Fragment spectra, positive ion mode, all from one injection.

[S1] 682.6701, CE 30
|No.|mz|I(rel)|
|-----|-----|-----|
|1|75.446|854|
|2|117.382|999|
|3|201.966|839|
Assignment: Tentative composition C43H88NO4+. A better scan would help confirm this. Some main peaks are unassigned, so the spectrum may be mixed. Retention 20.7 min.

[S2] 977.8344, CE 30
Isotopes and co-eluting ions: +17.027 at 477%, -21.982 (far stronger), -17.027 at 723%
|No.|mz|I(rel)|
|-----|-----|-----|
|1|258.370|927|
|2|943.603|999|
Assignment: Tentative composition C63H110NO6+. What was isolated is the M+1 isotope of that ion. Retention 20.7 min.

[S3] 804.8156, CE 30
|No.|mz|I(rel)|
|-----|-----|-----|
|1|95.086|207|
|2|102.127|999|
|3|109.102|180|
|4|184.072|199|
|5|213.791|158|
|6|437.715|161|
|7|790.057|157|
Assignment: Small ions: 102.127 C6H16N+, 95.086 C7H11+. No formula scored well. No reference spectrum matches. Retention 20.7 min.

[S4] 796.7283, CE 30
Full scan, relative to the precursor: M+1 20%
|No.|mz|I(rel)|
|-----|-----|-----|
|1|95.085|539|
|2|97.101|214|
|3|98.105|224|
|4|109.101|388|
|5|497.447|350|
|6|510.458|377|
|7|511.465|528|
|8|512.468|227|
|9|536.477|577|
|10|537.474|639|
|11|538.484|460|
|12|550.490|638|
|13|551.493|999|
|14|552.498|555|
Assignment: Small ions: 109.101 C8H13+, 97.101 C7H13+, 95.085 C7H11+. No formula scored well. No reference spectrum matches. Retention 20.7 min.

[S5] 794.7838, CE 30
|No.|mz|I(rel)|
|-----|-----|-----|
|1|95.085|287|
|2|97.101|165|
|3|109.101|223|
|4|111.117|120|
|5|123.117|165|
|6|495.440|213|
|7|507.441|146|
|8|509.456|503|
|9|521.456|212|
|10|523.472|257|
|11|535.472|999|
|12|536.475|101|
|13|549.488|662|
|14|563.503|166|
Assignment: Small ions: 123.117 C9H15+, 111.117 C8H15+, 109.101 C8H13+, 97.101 C7H13+, 95.085 C7H11+. No formula scored well. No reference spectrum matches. The spectrum may be mixed. Retention 20.7 min.

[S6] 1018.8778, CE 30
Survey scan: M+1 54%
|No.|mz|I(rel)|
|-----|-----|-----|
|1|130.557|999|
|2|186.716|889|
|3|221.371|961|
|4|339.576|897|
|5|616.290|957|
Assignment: Tentative composition C66H116NO6+. A better scan would help confirm this. Some main peaks are unassigned, so the spectrum may be mixed. Retention 20.7 min.

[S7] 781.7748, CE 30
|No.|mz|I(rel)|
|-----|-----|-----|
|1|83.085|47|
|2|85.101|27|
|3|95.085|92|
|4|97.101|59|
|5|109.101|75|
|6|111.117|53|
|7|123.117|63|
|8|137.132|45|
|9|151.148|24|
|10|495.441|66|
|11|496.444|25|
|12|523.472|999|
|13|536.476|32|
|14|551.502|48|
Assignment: Tentative composition C49H101N2O4+. This ion alone may not settle the call. Some main peaks are unassigned, so the spectrum may be mixed. The spectrum may be mixed. Retention 20.7 min.

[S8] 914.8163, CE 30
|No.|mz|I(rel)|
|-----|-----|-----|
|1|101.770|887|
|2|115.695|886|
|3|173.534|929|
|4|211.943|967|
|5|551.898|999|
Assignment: Tentative composition C58H108NO6+. A better scan would help confirm this. Some main peaks are unassigned, so the spectrum may be mixed. Retention 20.7 min.

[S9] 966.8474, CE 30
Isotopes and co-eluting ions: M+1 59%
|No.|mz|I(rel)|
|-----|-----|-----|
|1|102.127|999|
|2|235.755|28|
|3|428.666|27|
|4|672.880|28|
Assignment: Tentative composition C62H112NO6+. Confidence 0.62. Retention 20.7 min.

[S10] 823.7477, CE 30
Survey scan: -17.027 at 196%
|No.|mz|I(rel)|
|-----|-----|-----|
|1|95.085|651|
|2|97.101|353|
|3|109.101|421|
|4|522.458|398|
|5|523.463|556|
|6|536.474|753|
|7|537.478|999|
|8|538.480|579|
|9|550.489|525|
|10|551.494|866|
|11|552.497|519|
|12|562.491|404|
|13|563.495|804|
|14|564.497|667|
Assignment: Composition C50H99N2O6+; not identified further. This ion alone may not settle the call. Retention 20.7 min.

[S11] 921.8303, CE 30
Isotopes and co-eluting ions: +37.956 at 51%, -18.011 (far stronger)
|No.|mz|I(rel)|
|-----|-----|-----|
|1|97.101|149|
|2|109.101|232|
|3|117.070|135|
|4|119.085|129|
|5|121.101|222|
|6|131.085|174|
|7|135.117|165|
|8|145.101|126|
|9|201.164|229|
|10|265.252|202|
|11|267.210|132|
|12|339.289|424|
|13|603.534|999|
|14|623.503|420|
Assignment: Tentative composition C57H110NO7+. Retention 20.7 min.

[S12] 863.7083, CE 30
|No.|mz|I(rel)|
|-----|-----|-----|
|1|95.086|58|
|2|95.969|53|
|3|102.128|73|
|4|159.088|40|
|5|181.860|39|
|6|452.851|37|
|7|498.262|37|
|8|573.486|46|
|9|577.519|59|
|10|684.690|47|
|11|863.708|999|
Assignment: Tentative composition C54H96NaO6+. This ion alone may not settle the call. The spectrum may be mixed. Retention 20.7 min.

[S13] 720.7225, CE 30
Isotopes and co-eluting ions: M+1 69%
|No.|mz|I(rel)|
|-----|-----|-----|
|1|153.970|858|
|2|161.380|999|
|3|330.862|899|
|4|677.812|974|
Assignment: Tentative composition C47H94NO3+. A better scan would help confirm this. Some main peaks are unassigned, so the spectrum may be mixed. Retention 20.7 min.

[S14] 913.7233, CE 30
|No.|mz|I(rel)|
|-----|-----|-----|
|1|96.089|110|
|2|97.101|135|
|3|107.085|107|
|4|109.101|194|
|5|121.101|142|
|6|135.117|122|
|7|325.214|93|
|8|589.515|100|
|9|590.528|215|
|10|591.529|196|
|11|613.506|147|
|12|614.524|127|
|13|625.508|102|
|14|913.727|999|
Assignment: Tentative composition C58H98NaO6+. Class: Glycerolipids. This ion alone may not settle the call. Confidence 0.89. The spectrum may be mixed. Retention 20.7 min.
Peak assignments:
- 97.101: C7H13+
- 107.085: C8H11+
- 109.101: C8H13+
- 121.101: C9H13+
- 135.117: C10H15+
- 589.515: C36H70NaO4+
- 913.727: precursor

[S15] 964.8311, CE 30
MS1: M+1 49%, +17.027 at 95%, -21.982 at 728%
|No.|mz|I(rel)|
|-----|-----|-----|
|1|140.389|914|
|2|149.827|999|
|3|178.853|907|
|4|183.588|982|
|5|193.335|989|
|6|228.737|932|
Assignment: Tentative composition C62H110NO6+. A better scan would help confirm this. Some main peaks are unassigned, so the spectrum may be mixed. Retention 20.7 min.

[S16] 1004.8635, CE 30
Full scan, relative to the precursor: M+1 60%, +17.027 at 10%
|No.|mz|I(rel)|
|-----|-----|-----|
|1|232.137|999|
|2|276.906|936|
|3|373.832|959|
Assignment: Tentative composition C65H114NO6+. A better scan would help confirm this. Some main peaks are unassigned, so the spectrum may be mixed. Retention 20.7 min.

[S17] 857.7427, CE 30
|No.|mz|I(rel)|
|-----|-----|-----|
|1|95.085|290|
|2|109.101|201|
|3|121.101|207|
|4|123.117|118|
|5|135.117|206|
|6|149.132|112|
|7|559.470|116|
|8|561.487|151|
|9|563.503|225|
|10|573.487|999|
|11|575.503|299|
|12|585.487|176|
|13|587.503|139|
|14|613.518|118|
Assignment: Tentative composition C54H98NO6+. Retention 20.7 min.

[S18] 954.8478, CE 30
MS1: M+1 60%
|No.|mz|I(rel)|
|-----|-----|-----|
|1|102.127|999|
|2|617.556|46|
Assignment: Tentative composition C61H112NO6+. A better scan would help confirm this. Confidence 0.88. Retention 20.7 min.

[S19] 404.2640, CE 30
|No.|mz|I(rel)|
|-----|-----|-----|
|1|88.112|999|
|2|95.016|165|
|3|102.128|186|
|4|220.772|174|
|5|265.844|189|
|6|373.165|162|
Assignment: Tentative composition C20H38NO7+. A better scan would help confirm this. Confidence 0.77. Retention 20.7 min.
Peak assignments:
- 88.112: C5H14N+
- 102.128: C6H16N+

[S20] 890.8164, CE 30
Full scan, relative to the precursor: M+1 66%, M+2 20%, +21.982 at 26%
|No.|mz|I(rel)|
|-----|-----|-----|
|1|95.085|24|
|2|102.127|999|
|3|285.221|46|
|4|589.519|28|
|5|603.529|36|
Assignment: Tentative composition C56H108NO6+. Confidence 0.71. Retention 20.7 min.
Peak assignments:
- 285.221: C20H29O+

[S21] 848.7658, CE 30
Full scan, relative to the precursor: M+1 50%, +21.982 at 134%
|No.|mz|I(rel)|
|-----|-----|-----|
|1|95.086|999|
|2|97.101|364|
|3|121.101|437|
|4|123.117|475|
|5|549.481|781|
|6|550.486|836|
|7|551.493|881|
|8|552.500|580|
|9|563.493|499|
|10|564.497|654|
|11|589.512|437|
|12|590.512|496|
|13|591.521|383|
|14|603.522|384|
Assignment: Composition C53H102NO6+; not identified further. Retention 20.7 min.

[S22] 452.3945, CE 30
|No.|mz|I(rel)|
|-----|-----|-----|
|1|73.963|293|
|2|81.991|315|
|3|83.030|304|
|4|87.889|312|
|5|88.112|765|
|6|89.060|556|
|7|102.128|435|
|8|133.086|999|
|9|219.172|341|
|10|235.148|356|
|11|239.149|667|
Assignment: Tentative composition C24H54NO6+. Confidence 0.69. Retention 20.7 min.

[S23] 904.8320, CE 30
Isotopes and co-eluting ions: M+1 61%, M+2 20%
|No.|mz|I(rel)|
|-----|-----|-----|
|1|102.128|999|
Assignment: Tentative composition C57H110NO6+. Confidence 0.78. Retention 20.7 min.

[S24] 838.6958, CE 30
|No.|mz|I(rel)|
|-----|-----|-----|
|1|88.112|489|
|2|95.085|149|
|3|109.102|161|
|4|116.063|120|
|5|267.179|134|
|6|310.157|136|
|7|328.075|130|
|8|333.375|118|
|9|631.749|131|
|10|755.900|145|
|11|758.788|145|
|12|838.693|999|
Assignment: Tentative composition C52H94NaO6+. What was isolated is the M+1 isotope of that ion. The spectrum may be mixed. Retention 20.7 min.

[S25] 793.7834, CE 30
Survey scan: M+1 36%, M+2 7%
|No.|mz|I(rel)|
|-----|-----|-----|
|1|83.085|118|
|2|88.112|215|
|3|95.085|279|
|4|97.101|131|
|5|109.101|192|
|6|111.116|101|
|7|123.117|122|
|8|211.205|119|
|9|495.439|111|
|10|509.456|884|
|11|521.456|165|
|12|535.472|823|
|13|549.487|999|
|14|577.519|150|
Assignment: Tentative composition C51H102NO4+. What was isolated is the M+1 isotope of that ion. Confidence 0.79. Retention 20.7 min.

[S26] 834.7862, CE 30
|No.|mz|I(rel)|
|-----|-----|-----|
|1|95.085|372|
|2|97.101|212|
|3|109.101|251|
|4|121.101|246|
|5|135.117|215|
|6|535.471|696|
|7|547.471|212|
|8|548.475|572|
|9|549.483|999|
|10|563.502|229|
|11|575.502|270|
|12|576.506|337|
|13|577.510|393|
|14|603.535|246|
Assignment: Small ions: 135.117 C10H15+, 121.101 C9H13+, 109.101 C8H13+, 97.101 C7H13+, 95.085 C7H11+. No formula scored well. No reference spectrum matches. Retention 20.7 min.

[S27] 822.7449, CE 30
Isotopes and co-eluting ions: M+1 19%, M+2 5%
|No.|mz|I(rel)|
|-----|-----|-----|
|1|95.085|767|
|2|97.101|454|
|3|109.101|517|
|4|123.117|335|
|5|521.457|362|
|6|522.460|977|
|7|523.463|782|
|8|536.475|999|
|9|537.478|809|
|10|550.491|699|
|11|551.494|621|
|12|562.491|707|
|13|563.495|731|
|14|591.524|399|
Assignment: Composition C51H98NO6+; not identified further. What was isolated is the M+2 isotope of that ion. Retention 20.7 min.

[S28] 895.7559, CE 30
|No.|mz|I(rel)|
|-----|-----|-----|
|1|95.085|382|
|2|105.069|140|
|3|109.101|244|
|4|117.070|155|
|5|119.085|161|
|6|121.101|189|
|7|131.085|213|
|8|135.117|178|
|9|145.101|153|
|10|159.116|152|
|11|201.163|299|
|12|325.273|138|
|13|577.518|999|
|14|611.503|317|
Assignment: Tentative composition C57H100NO6+. Retention 20.7 min.

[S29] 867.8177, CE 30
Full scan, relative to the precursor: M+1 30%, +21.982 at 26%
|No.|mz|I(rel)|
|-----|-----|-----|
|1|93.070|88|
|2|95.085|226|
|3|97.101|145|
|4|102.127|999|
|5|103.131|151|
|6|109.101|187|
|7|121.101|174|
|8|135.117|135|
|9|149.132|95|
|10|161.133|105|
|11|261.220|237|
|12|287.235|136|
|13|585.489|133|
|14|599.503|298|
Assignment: Small ions: 149.132 C11H17+, 135.117 C10H15+, 121.101 C9H13+, 109.101 C8H13+, 102.127 C6H16N+, 97.101 C7H13+, 95.085 C7H11+, 93.070 C7H9+. No formula scored well. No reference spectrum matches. Retention 20.7 min.

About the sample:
Source: Caenorhabditis elegans
Instrument: Thermo Orbitrap ID-X Tribrid
Medium: NGM plates with OP50, 51 mM NaCl
Time: day 1 adult
Genotype: wild type
Method: positive mode lipidomics, C18
Material: whole worms (day 1 adults)
Sample metadata: sample source: C.Elegans tissue
Data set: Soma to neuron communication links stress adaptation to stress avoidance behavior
